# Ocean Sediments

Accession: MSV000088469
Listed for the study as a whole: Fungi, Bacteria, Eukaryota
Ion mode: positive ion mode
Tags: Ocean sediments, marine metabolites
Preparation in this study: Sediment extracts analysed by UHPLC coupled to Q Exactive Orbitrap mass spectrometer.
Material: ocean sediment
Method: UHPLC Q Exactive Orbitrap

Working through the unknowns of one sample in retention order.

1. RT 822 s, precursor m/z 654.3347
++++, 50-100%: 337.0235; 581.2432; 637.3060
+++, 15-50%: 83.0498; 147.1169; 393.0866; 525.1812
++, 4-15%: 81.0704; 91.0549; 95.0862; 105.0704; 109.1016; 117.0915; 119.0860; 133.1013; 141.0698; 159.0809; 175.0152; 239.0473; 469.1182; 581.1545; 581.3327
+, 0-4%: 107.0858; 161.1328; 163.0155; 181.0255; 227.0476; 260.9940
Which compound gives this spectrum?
Best ion formula, uncertain: C33H54NO8P2+.
Peaks: 81.0704: C6H9+; 83.0498: C5H7O+; 91.0549: C7H7+; 95.0862: C7H11+; 105.0704: C8H9+; 109.1016: C8H13+; 117.0915: C6H13O2+; 119.0860: C9H11+; 133.1013: C10H13+; 141.0698: C11H9+; 147.1169: C11H15+; 159.0809: C11H11O+; 175.0152: C6H8O4P+; 239.0473: C11H12O4P+; 337.0235: C11H15O8P2+; 393.0866: C15H23O8P2+; 469.1182: C21H27O8P2+ (C12H27N lost); 525.1812: C25H35O8P2+ (C8H19N lost); 581.2432: C29H43O8P2+ (C4H11N lost); 637.3060: C33H51O8P2+ (NH3 lost)

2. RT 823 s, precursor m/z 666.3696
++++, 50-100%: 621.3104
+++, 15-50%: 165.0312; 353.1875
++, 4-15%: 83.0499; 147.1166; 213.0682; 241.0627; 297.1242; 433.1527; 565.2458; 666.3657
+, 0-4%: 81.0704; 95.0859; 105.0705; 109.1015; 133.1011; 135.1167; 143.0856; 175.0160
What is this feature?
Small ions: 147.1166 C11H15+, 83.0499 C5H7O+. No formula scored well. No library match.

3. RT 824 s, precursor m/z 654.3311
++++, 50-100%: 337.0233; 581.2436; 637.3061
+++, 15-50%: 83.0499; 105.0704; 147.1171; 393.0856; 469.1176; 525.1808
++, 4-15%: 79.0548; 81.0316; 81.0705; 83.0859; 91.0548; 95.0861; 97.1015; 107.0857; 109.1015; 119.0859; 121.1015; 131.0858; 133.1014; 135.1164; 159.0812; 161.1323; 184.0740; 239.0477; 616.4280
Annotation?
[M+NH4]+ of C33H50O8P2; best candidate, uncertain: CC(C)(C)c1ccc(OP2(=O)OCC3(CO2)COP(=O)(Oc2ccc(C(C)(C)C)cc2C(C)(C)C)OC3)c(C(C)(C)C)c1.
Chance of each structure for C33H50O8P2 [M+NH4]+: CC(C)(C)c1ccc(OP2(=O)OCC3(CO2)COP(=O)(Oc2ccc(C(C)(C)C)cc2C(C)(C)C)OC3)c(C(C)(C)C)c1 (62%); not listed (38%)
Peaks: 79.0548: C6H7+; 81.0705: C6H9+; 83.0499: C5H7O+; 83.0859: C6H11+; 91.0548: C7H7+; 95.0861: C7H11+; 97.1015: C7H13+; 105.0704: C8H9+; 107.0857: C8H11+; 109.1015: C8H13+; 119.0859: C9H11+; 121.1015: C9H13+; 131.0858: C10H11+; 133.1014: C10H13+; 135.1164: C10H15+; 147.1171: C11H15+; 159.0812: C11H11O+; 161.1323: C12H17+; 184.0740: C5H15NO4P+; 239.0477: C11H12O4P+; 337.0233: C11H15O8P2+; 469.1176: C21H27O8P2+ (C12H27N lost); 525.1808: C25H35O8P2+ (C8H19N lost); 581.2436: C29H43O8P2+ (C4H11N lost); 637.3061: C33H51O8P2+ (NH3 lost)

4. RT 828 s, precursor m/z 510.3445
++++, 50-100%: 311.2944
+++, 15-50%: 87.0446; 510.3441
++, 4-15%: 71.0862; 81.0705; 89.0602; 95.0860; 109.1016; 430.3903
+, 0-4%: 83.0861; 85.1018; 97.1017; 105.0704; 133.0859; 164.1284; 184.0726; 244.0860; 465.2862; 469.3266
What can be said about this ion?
Small ions: 109.1016 C8H13+, 95.0860 C7H11+, 89.0602 C4H9O2+, 87.0446 C4H7O2+, 71.0862 C5H11+. No formula scored well. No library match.

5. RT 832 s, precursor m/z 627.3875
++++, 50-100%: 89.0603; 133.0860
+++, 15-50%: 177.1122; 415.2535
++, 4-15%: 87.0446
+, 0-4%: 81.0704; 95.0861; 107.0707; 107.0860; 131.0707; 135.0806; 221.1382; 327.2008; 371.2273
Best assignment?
Small ions: 133.0860 C6H13O3+, 89.0603 C4H9O2+, 87.0446 C4H7O2+. Formula candidates: C30H60O11P+ (score 0.22, explains 94%). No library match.

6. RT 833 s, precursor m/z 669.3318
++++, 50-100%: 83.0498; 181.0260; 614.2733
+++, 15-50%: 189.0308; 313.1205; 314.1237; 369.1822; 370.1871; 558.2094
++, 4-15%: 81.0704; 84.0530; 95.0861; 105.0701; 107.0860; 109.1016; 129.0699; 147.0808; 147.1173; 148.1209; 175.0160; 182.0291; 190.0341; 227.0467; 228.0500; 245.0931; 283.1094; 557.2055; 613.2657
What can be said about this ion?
Small ions: 147.1173 C11H15+, 129.0699 C10H9+, 109.1016 C8H13+, 107.0860 C8H11+, 105.0701 C8H9+, 95.0861 C7H11+, 83.0498 C5H7O+, 81.0704 C6H9+. No formula scored well. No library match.

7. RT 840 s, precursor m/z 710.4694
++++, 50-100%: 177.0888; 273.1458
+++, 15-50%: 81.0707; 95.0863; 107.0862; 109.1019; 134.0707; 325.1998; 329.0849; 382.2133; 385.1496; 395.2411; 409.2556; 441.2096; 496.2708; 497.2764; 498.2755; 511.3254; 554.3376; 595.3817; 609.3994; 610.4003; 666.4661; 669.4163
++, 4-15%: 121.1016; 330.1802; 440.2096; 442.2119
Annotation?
Small ions: 121.1016 C9H13+, 109.1019 C8H13+, 107.0862 C8H11+. No formula scored well. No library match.

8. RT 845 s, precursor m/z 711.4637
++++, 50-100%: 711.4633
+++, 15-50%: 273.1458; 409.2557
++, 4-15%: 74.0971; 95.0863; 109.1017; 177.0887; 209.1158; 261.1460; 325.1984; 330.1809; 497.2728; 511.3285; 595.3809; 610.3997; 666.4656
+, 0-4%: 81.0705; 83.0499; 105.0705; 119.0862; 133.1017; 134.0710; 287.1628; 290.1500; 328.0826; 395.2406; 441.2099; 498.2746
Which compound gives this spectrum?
Small ions: 134.0710 C7H8N3+, 133.1017 C10H13+, 119.0862 C9H11+, 109.1017 C8H13+, 105.0705 C8H9+, 95.0863 C7H11+, 83.0499 C5H7O+, 81.0705 C6H9+, 74.0971 C4H12N+. No formula scored well. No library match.

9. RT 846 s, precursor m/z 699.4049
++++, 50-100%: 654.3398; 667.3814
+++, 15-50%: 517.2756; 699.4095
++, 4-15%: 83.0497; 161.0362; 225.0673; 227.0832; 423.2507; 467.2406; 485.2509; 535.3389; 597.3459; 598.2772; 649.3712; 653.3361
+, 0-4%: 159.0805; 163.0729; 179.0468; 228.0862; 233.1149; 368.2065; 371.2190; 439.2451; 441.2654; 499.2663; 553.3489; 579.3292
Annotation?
Best ion formula, uncertain: C38H60NaO10+. This scan alone may not settle the call.

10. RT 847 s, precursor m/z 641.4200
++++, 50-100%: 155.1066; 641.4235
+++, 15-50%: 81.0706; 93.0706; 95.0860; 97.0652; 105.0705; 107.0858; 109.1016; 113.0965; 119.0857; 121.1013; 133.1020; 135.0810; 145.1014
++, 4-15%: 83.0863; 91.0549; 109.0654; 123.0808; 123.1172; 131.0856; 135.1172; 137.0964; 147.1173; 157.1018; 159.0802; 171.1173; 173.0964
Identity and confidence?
[M+H]+ of C42H56O5; a weak lead is Crassostreaxanthin A acetate, CC(=O)CC1CC(C)C(C)(CC(=O)C(C)=CC=CC(C)=CC=CC=C(C)C=CC=C(C)C#CC2=C(C)CC(OC(C)=O)CC2(C)C)O1 or something close to it. Likely class: Prenol lipids.
Chance of each structure: Crassostreaxanthin A acetate, CC(=O)CC1CC(C)C(C)(CC(=O)C(C)=CC=CC(C)=CC=CC=C(C)C=CC=C(C)C#CC2=C(C)CC(OC(C)=O)CC2(C)C)O1 as [M+H]+ (39%); Fucoxanthin, CC(=O)OC1CC(C)(C)C(=C=CC(C)=CC=CC(C)=CC=CC=C(C)C=CC=C(C)C(=O)CC23OC2(C)CC(O)CC3(C)C)C(C)(O)C1 as [M+H-H2O]+ (16%); not listed (45%)
Peaks: 81.0706: C6H9+; 83.0863: C6H11+; 91.0549: C7H7+; 93.0706: C7H9+; 95.0860: C7H11+; 97.0652: C6H9O+; 105.0705: C8H9+; 107.0858: C8H11+; 109.0654: C7H9O+; 109.1016: C8H13+; 113.0965: C7H13O+; 119.0857: C9H11+; 121.1013: C9H13+; 123.0808: C8H11O+; 123.1172: C9H15+; 131.0856: C10H11+; 133.1020: C10H13+; 135.0810: C9H11O+; 135.1172: C10H15+; 137.0964: C9H13O+; 145.1014: C11H13+; 147.1173: C11H15+; 155.1066: C9H15O2+; 157.1018: C12H13+; 159.0802: C11H11O+; 171.1173: C13H15+; 173.0964: C12H13O+; 641.4235: C42H57O5+ precursor

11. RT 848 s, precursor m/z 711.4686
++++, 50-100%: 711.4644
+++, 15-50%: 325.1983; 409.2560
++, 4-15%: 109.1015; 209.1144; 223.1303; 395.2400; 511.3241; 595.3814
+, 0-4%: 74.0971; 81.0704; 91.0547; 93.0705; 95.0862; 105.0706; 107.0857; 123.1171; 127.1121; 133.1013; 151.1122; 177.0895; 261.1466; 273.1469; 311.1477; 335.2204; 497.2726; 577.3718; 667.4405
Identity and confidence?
Small ions: 151.1122 C10H15O+, 133.1013 C10H13+, 127.1121 C8H15O+, 123.1171 C9H15+, 109.1015 C8H13+, 107.0857 C8H11+, 105.0706 C8H9+, 95.0862 C7H11+, 93.0705 C7H9+, 91.0547 C7H7+, 81.0704 C6H9+, 74.0971 C4H12N+. No formula scored well. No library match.

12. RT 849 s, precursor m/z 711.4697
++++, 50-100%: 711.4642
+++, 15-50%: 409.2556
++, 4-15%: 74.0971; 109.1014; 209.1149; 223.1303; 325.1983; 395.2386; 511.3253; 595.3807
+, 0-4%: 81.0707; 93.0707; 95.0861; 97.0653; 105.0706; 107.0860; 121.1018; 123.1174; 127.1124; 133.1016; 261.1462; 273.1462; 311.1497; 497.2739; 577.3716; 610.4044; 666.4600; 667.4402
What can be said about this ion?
Small ions: 133.1016 C10H13+, 127.1124 C8H15O+, 123.1174 C9H15+, 121.1018 C9H13+, 109.1014 C8H13+, 107.0860 C8H11+, 105.0706 C8H9+, 97.0653 C6H9O+, 95.0861 C7H11+, 74.0971 C4H12N+. No formula scored well. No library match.

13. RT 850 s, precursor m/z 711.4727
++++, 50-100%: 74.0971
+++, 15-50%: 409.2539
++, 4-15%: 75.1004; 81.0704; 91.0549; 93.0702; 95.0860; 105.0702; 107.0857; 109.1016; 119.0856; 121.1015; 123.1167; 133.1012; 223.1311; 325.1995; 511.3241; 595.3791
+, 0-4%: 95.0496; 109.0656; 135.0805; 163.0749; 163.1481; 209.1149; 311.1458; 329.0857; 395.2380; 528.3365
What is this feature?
Small ions: 133.1012 C10H13+, 121.1015 C9H13+, 119.0856 C9H11+, 109.1016 C8H13+, 107.0857 C8H11+, 105.0702 C8H9+, 95.0860 C7H11+, 93.0702 C7H9+, 91.0549 C7H7+, 81.0704 C6H9+, 74.0971 C4H12N+. No formula scored well. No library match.

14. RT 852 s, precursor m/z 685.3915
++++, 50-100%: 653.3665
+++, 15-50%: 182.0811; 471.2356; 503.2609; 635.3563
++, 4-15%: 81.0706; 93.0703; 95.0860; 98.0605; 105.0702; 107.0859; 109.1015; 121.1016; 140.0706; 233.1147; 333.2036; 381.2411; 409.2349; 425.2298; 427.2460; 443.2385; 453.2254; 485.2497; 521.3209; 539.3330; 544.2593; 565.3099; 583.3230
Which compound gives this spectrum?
Mass differences fit CH4O to 653.3665. Small ions: 140.0706 C7H10NO2+, 121.1016 C9H13+, 109.1015 C8H13+, 107.0859 C8H11+, 105.0702 C8H9+, 98.0605 C5H8NO+, 95.0860 C7H11+, 93.0703 C7H9+, 81.0706 C6H9+. Formula candidates: C34H57N2O12+ (score 0.11, explains 95%). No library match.

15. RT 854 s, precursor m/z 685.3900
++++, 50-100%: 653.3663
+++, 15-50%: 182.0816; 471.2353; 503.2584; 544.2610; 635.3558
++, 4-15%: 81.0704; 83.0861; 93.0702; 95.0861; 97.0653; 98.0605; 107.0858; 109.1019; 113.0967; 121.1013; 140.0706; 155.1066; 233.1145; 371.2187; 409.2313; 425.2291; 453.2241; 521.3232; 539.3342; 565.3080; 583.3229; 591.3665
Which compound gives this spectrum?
Mass differences fit CH4O to 653.3663. Small ions: 155.1066 C9H15O2+, 140.0706 C7H10NO2+, 121.1013 C9H13+, 113.0967 C7H13O+, 109.1019 C8H13+, 107.0858 C8H11+, 98.0605 C5H8NO+, 97.0653 C6H9O+, 95.0861 C7H11+, 93.0702 C7H9+, 83.0861 C6H11+, 81.0704 C6H9+. No formula scored well. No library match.
